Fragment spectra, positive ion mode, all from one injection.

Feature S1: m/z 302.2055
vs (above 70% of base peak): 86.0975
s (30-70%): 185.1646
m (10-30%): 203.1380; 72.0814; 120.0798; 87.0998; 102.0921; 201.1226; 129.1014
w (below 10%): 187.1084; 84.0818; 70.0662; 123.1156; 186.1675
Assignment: C14H28N3O4+; most likely C14H27N3O4 as [M+H]+. No structure assigned. This scan alone may not settle the call. Observed at 49 s.
Candidates for C14H27N3O4 [M+H]+, with the chance of each: Ile-Val-Ala, CCC(C)C(N)C(=O)NC(C(=O)NC(C)C(=O)O)C(C)C, p=21% | Val-Ile-Ala, CCC(C)C(NC(=O)C(N)C(C)C)C(=O)NC(C)C(=O)O, p=3% | Leu-Val-Ala, CC(C)CC(N)C(=O)NC(C(=O)NC(C)C(=O)O)C(C)C, p=3% | something else, p=73%
Assigned peaks: 72.0814 C4H10N+ | 84.0818 C5H10N+ | 86.0975 C5H12N+ | 102.0921 C5H12NO+ | 129.1014 C6H13N2O+ | 185.1646 C10H21N2O+ | 187.1084 C8H15N2O3+ | 201.1226 C9H17N2O3+

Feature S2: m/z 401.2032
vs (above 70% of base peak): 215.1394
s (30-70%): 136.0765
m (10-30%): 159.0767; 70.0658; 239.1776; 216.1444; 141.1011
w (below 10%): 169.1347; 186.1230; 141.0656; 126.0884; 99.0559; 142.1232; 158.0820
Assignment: Best ion formula, uncertain: C17H29N4O7+. Observed at 51 s.
Assigned peaks: 70.0658 C4H8N+ | 99.0559 C4H7N2O+ | 136.0765 C8H10NO+ | 141.0656 C6H9N2O2+ | 142.1232 C8H16NO+ | 158.0820 C7H12NO3+ | 159.0767 C6H11N2O3+ | 169.1347 C9H17N2O+ | 186.1230 C8H16N3O2+ | 215.1394 C10H19N2O3+

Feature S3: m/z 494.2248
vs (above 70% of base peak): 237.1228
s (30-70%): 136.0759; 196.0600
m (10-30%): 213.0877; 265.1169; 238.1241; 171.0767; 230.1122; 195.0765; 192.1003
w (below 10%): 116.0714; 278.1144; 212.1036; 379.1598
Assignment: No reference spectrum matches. Formula: undetermined. Low-mass fragments fit 171.0767 C7H11N2O3+, 136.0759 C8H10NO+, 116.0714 C5H10NO2+. Commonly read as 136.0759 (tyrosine immonium), though other structures fit. Observed at 50 s.

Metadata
Source given for the study: food metagenome
Mass spectrometer: maXis
Run details: method: dilution 1x; material: Unoaked sake
Title: GFOP - subsets - Qemistree
